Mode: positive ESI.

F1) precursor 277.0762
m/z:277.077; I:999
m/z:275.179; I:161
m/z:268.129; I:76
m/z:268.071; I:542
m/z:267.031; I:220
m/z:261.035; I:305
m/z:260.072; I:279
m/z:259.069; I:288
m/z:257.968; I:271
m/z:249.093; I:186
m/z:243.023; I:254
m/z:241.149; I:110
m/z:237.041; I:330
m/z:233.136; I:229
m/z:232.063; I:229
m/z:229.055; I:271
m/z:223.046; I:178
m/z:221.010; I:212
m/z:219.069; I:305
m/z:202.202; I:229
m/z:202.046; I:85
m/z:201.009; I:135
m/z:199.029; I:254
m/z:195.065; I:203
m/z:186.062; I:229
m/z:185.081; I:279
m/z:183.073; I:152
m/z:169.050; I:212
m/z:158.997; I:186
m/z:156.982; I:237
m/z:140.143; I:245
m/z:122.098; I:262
Neutral losses: 3 H2O to 223.046, C2H5NO2 to 202.046, C6H6 to 199.029. By mass alone: 122.098 C8H12N+. Retention time: 2.3 min.

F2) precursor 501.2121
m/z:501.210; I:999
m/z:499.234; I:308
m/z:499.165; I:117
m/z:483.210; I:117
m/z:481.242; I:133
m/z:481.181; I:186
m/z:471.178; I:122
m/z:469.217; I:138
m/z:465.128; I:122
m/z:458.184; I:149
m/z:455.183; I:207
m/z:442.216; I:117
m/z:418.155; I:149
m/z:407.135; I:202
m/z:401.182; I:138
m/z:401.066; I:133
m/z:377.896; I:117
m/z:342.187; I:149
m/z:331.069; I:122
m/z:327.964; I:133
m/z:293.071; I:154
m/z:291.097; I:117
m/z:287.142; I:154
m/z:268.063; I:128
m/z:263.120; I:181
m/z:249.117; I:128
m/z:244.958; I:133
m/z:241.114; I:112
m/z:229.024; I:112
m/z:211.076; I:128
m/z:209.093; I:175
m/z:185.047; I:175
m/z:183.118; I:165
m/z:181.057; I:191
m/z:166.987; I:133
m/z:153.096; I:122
Ion formula probably C25H34NaO9+. Another ion of the same compound would help confirm this. Much of the strong signal is not assigned to this ion. Retention time: 3.2 min.

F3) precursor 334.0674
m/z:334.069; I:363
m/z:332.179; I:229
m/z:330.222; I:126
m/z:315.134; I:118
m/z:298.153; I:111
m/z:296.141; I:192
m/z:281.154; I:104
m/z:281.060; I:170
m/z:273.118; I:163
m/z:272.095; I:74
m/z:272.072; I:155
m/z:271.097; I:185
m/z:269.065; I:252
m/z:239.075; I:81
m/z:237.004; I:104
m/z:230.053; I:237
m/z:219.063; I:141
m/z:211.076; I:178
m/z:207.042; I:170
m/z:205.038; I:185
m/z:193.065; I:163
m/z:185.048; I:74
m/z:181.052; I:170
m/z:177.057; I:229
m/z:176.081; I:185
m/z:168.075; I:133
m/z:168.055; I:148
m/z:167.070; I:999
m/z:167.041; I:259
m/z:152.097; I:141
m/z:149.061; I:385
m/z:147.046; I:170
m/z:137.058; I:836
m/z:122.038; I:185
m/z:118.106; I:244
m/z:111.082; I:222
Ranked ion formulas (unconfirmed): C15H13FN3O3S+ (86% of fragment height); C14H12N3O7+ (78% of fragment height). Under C15H13FN3O3S+: peaks explained: 272.072 C15H11FNO3+, 219.063 C13H12FS+, 176.081 C9H10N3O+, 168.055 C10H6N3+, 167.070 C9H11O3+. Retention time: 3.4 min.

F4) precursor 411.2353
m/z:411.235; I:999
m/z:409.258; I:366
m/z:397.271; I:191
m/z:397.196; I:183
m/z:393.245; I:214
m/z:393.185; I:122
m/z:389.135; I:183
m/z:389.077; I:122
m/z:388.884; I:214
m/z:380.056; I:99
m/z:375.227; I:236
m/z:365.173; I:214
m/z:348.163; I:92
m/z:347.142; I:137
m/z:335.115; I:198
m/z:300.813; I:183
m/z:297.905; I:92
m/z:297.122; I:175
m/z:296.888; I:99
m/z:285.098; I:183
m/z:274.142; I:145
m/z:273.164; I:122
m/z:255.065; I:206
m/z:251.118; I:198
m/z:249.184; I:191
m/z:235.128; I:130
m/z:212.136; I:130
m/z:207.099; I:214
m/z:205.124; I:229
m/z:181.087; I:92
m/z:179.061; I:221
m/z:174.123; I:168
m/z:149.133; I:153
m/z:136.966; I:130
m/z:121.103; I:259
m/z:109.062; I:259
Neutral losses: C6H10O5 to 249.184. By mass alone: 121.103 C9H13+. Retention time: 4.4 min.

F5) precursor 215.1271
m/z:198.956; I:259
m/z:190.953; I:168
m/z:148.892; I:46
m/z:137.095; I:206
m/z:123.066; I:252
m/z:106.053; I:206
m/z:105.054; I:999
By mass alone: 105.054 C4H9O3+. Ranked ion formulas (unconfirmed): C11H19O4+ (55% of fragment height). Retention time: 4.7 min.

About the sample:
Instrument: maXis
Method: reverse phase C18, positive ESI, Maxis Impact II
Run type: blank
Dataset: Lululemon clothes study
Tags: clothes, beauty
